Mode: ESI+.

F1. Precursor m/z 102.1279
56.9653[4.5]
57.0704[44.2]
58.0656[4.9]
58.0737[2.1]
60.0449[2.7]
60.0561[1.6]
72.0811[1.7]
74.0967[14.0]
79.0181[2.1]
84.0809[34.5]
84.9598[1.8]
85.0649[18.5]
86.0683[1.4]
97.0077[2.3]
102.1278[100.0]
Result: Tentatively Triethylamine, CCN(CC)CC (C6H15N, [M+H]+). Class: Organonitrogen compounds. It comes off at 0.9 min.
Fragment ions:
  57.0704 = C4H9+ (loss of C2H7N)
  58.0656 = C3H8N+ (loss of C3H8)
  74.0967 = C4H12N+ (loss of C2H4)
  102.1278 = C6H16N+ precursor
Chance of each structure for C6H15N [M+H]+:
  69% Triethylamine, CCN(CC)CC
  3% N,N-dimethylbutylamine, CCCCN(C)C
  28% none of these

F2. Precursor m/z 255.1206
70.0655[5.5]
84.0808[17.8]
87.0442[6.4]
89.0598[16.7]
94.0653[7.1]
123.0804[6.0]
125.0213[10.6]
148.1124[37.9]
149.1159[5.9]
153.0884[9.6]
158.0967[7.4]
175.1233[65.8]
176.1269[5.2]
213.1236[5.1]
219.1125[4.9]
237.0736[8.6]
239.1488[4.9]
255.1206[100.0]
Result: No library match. Formula: undetermined. Low-mass fragments fit 158.0967 C11H12N+, 148.1124 C10H14N+, 94.0653 C6H8N+, 89.0598 C4H9O2+, 87.0442 C4H7O2+, 84.0808 C5H10N+, 70.0655 C4H8N+. It comes off at 0.9 min.

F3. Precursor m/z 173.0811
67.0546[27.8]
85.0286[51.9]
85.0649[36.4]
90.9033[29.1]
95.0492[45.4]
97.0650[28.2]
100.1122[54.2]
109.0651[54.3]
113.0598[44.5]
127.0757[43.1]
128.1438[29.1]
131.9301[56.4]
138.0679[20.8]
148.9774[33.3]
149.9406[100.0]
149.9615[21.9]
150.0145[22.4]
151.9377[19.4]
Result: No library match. Formula: undetermined. Precursor loses CH2O2 to 127.0757, C2H4O2 to 113.0598, CH2O2 + H2O to 109.0651. Low-mass fragments fit 127.0757 C7H11O2+, 113.0598 C6H9O2+, 109.0651 C7H9O+, 97.0650 C6H9O+, 95.0492 C6H7O+, 85.0649 C5H9O+, 85.0286 C4H5O2+, 67.0546 C5H7+. It comes off at 0.9 min.

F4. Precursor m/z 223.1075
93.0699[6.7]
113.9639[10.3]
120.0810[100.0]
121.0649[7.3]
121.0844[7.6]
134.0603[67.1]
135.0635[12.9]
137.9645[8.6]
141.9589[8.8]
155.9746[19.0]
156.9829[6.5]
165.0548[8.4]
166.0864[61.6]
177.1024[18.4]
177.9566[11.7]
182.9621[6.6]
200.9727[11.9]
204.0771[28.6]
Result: [M+H]+ of C11H14N2O3; a weak lead is Glycyl-phenylalanine, NCC(=O)NC(Cc1ccccc1)C(=O)O or something close to it. Class: Carboxylic acids and derivatives. It comes off at 0.9 min.
Fragment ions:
  93.0699 = C7H9+
  120.0810 = C8H10N+
  121.0649 = C8H9O+
  134.0603 = C8H8NO+ (loss of C3H7NO2)
  165.0548 = C9H9O3+ (loss of C2H6N2)
  166.0864 = C9H12NO2+ (loss of C2H3NO)
  177.1024 = C10H13N2O+ (loss of CH2O2)
Chance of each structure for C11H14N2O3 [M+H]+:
  62% Glycyl-phenylalanine, NCC(=O)NC(Cc1ccccc1)C(=O)O
  38% none of these

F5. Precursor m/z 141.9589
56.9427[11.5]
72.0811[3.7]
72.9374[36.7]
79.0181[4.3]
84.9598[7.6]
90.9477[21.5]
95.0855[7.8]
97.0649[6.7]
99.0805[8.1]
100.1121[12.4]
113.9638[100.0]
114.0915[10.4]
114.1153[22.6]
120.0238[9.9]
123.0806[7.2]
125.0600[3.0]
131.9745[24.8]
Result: Reads as inorganic or metal-containing ion. It comes off at 0.9 min.

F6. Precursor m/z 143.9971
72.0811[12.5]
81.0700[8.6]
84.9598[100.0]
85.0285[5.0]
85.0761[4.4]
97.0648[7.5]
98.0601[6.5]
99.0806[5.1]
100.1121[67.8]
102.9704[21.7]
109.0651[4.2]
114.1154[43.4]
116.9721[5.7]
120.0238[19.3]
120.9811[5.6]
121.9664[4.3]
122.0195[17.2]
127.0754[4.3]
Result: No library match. Formula: undetermined. It comes off at 1.0 min.

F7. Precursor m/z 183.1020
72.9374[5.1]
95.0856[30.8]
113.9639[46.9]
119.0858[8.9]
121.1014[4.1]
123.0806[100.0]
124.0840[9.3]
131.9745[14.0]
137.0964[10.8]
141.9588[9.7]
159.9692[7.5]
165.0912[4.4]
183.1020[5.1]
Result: C10H15O3+; most likely C10H14O3 as [M+H]+. No structure assigned. It comes off at 1.0 min.
Fragment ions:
  95.0856 = C7H11+ (loss of C3H4O3)
  119.0858 = C9H11+ (loss of CH2O2 + H2O)
  165.0912 = C10H13O2+ (loss of H2O)
  183.1020 = C10H15O3+ precursor

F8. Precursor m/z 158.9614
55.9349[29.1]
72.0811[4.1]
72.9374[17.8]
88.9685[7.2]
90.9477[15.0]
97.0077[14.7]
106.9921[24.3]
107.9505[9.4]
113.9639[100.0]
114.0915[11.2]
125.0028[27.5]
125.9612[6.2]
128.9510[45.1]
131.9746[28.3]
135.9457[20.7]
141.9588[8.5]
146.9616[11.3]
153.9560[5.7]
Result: Reads as inorganic or metal-containing ion. It comes off at 1.0 min.

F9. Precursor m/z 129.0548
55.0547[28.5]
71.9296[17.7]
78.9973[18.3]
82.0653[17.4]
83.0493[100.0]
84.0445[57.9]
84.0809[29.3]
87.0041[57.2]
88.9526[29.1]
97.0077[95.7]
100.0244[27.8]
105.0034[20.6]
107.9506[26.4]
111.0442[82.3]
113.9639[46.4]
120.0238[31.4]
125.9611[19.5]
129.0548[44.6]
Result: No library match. Formula: undetermined. Precursor loses H2O to 111.0442, CH2O2 to 83.0493, C2H2O3 to 55.0547. Low-mass fragments fit 111.0442 C6H7O2+, 84.0445 C4H6NO+, 83.0493 C5H7O+, 55.0547 C4H7+. It comes off at 1.0 min.

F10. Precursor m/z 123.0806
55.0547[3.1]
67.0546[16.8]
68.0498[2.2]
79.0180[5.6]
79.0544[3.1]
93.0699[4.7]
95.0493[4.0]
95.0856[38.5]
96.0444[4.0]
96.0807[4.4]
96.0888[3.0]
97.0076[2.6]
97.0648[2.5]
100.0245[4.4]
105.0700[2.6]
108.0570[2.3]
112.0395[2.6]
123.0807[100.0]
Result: C8H11O+; most likely C8H10O as [M+H]+. No structure assigned. It comes off at 1.0 min.
Fragment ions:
  55.0547 = C4H7+ (loss of C4H4O)
  67.0546 = C5H7+ (loss of C3H4O)
  79.0180 = C5H3O+ (loss of C3H8)
  79.0544 = C6H7+ (loss of C2H4O)
  93.0699 = C7H9+ (loss of CH2O)
  95.0493 = C6H7O+ (loss of C2H4)
  95.0856 = C7H11+ (loss of CO)
  97.0648 = C6H9O+ (loss of C2H2)
  105.0700 = C8H9+ (loss of H2O)

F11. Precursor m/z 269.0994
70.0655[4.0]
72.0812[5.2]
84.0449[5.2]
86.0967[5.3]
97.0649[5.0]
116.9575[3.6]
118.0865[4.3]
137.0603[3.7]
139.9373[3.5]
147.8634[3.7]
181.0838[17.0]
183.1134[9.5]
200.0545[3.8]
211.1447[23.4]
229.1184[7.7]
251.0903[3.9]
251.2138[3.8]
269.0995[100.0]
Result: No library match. Formula: undetermined. Low-mass fragments fit 118.0865 C5H12NO2+, 97.0649 C6H9O+, 86.0967 C5H12N+, 84.0449 C4H6NO+, 72.0812 C4H10N+, 70.0655 C4H8N+. It comes off at 1.0 min.

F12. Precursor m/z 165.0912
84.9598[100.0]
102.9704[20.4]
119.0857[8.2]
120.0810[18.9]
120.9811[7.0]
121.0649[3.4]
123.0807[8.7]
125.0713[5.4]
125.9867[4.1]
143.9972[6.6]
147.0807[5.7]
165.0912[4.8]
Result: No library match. Formula: undetermined. Low-mass fragments fit 125.0713 C6H9N2O+, 120.0810 C8H10N+, 119.0857 C9H11+. It comes off at 1.0 min.

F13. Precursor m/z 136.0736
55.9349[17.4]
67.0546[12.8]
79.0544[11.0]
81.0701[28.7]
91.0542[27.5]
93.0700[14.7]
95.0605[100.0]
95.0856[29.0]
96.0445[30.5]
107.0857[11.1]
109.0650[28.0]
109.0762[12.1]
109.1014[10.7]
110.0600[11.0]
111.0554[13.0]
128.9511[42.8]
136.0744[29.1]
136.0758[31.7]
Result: Best ion formula, uncertain: C8H10NO+. It comes off at 1.0 min.

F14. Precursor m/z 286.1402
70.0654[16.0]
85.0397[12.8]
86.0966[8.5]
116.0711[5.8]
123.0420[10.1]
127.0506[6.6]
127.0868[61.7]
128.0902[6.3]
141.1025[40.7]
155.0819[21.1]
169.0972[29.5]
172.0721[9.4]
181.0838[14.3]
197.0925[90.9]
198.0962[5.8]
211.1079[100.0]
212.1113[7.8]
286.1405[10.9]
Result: C12H20N3O5+; most likely C12H19N3O5 as [M+H]+. No structure assigned. Class: Carboxylic acids and derivatives. It comes off at 1.0 min.
Fragment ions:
  70.0654 = C4H8N+
  85.0397 = C3H5N2O+
  86.0966 = C5H12N+
  116.0711 = C5H10NO2+
  123.0420 = C5H5N3O+•
  127.0506 = C5H7N2O2+
  127.0868 = C6H11N2O+
  141.1025 = C7H13N2O+
  155.0819 = C7H11N2O2+
  169.0972 = C8H13N2O2+
  172.0721 = C6H10N3O3+
  197.0925 = C9H13N2O3+ (loss of C3H7NO2)
  211.1079 = C10H15N2O3+ (loss of C2H5NO2)
  286.1405 = C12H20N3O5+ precursor

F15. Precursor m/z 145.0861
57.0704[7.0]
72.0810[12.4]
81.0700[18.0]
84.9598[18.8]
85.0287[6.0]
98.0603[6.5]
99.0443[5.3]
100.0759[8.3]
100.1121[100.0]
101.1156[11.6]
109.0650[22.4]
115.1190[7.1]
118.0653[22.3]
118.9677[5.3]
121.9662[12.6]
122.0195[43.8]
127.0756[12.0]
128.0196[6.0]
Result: C7H13O3+; most likely C7H12O3 as [M+H]+. No structure assigned. Some main peaks are unassigned, so the spectrum may be mixed. It comes off at 1.0 min.

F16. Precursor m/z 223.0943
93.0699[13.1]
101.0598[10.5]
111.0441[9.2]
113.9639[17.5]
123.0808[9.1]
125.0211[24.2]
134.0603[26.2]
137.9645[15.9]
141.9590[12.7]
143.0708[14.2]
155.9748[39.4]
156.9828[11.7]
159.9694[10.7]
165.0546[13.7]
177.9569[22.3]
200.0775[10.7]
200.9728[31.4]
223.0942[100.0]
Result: Composition C10H16NaO4+; not identified further. This ion alone may not settle the call. It comes off at 1.1 min.

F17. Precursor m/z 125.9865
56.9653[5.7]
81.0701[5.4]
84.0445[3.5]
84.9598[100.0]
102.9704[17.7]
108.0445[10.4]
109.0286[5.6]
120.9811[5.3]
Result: Reads as calcium adduct ion (CaC3H4NO2+). It comes off at 1.1 min.

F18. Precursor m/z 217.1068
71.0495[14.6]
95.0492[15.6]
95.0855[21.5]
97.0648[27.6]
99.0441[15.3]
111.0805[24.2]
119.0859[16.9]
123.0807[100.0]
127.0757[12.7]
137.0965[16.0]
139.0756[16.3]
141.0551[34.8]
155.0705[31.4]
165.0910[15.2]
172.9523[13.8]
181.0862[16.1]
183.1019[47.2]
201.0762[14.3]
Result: C10H17O5+; most likely C10H16O5 as [M+H]+. No structure assigned. It comes off at 1.1 min.
Fragment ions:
  71.0495 = C4H7O+
  95.0492 = C6H7O+
  95.0855 = C7H11+
  97.0648 = C6H9O+
  99.0441 = C5H7O2+
  111.0805 = C7H11O+
  119.0859 = C9H11+ (loss of CH6O5)
  127.0757 = C7H11O2+ (loss of C3H6O3)
  139.0756 = C8H11O2+ (loss of C2H6O3)
  141.0551 = C7H9O3+ (loss of C3H8O2)
  155.0705 = C8H11O3+ (loss of C2H6O2)
  181.0862 = C10H13O3+ (loss of 2 H2O)
  201.0762 = C9H13O5+ (loss of CH4)

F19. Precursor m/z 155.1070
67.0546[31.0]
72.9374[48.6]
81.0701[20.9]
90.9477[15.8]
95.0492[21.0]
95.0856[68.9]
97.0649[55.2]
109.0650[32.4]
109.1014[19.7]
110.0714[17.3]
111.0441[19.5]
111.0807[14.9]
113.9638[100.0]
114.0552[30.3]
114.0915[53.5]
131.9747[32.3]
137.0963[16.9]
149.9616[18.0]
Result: C9H15O2+; most likely C9H14O2 as [M+H]+. No structure assigned. It comes off at 1.1 min.

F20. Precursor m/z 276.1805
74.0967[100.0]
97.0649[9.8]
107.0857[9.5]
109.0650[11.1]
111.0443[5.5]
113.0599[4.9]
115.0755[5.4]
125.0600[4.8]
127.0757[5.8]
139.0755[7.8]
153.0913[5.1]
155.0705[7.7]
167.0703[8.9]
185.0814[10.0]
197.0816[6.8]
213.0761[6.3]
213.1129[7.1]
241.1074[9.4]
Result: Best ion formula, uncertain: C13H26NO5+. A better scan would help confirm this. It comes off at 1.1 min.
Fragment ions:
  74.0967 = C4H12N+
  97.0649 = C6H9O+
  107.0857 = C8H11+
  109.0650 = C7H9O+
  111.0443 = C6H7O2+
  113.0599 = C6H9O2+
  115.0755 = C6H11O2+
  125.0600 = C7H9O2+
  127.0757 = C7H11O2+
  139.0755 = C8H11O2+
  213.1129 = C11H17O4+ (loss of C2H9NO)

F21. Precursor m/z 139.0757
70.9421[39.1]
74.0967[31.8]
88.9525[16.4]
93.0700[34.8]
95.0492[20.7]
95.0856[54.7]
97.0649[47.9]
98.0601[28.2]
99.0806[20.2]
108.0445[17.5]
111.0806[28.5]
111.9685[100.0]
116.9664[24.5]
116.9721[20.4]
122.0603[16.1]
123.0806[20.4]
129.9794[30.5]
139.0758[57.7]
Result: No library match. Formula: undetermined. Precursor loses CO to 111.0806, C2H2O to 97.0649, CO2 to 95.0856, CH2O2 to 93.0700. Low-mass fragments fit 111.0806 C7H11O+, 108.0445 C6H6NO+, 99.0806 C6H11O+, 98.0601 C5H8NO+, 97.0649 C6H9O+, 95.0856 C7H11+, 95.0492 C6H7O+, 93.0700 C7H9+, 74.0967 C4H12N+. It comes off at 1.1 min.

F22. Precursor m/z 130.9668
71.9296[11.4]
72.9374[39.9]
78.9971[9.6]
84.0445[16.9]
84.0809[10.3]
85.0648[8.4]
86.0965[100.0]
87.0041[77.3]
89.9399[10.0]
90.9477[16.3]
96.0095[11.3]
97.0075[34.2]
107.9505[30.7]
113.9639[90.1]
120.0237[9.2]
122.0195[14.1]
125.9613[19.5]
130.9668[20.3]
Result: Reads as iron adduct ion (FeC2H5NO2+). A better scan would help confirm this. It comes off at 1.2 min.

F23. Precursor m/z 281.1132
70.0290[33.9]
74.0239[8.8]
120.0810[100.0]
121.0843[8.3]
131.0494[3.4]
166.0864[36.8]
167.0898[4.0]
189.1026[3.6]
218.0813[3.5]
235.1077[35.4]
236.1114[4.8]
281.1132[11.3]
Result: Tentatively beta-aspartyl-phenylalanine, NC(CC(=O)NC(Cc1ccccc1)C(=O)O)C(=O)O (C13H16N2O5, [M+H]+). It comes off at 1.2 min.
Fragment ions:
  70.0290 = C3H4NO+
  74.0239 = C2H4NO2+
  120.0810 = C8H10N+
  166.0864 = C9H12NO2+
  235.1077 = C12H15N2O3+ (loss of CH2O2)
  281.1132 = C13H17N2O5+ precursor
Chance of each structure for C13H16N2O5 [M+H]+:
  62% beta-aspartyl-phenylalanine, NC(CC(=O)NC(Cc1ccccc1)C(=O)O)C(=O)O
  5% Asp-Phe, NC(CC(=O)O)C(=O)NC(Cc1ccccc1)C(=O)O
  33% none of these

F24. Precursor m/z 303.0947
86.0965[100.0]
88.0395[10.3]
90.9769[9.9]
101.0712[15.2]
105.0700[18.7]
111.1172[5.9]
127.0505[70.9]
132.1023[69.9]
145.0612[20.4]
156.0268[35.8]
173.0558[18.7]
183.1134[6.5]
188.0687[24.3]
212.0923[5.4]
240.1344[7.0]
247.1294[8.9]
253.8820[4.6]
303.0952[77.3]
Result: [M+Na]+ of C13H16N2O5; a weak lead is Asp-Phe, NC(CC(=O)O)C(=O)NC(Cc1ccccc1)C(=O)O or something close to it. Class: Carboxylic acids and derivatives. It comes off at 1.2 min.
Fragment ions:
  86.0965 = C5H12N+
  88.0395 = C3H6NO2+
  101.0712 = C4H9N2O+
  105.0700 = C8H9+
  127.0505 = C5H7N2O2+
  145.0612 = C5H9N2O3+
  156.0268 = C4H7NNaO4+
  173.0558 = C6H9N2O4+
  183.1134 = C9H15N2O2+
  188.0687 = C9H11NNaO2+
  212.0923 = C10H14NO4+ (loss of C3H2NNaO)
  303.0952 = C13H16N2NaO5+ precursor
Chance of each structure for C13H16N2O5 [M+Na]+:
  65% Asp-Phe, NC(CC(=O)O)C(=O)NC(Cc1ccccc1)C(=O)O
  4% H-phe-asp-oh, NC(Cc1ccccc1)C(=O)NC(CC(=O)O)C(=O)O
  31% none of these

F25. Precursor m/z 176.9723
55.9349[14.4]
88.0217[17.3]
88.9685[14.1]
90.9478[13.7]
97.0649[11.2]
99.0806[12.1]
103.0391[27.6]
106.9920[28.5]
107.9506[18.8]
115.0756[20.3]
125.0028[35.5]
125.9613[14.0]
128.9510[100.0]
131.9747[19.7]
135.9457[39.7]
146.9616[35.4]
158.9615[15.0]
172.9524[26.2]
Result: Reads as inorganic or metal-containing ion. It comes off at 1.2 min.

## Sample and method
Sample origin: Mus musculus
Instrument: Q Exactive
Material: feces
Treatment: mono-colonized with Lactobacillus reuteri
Study: Mono-Colonized GF Reporter Mice
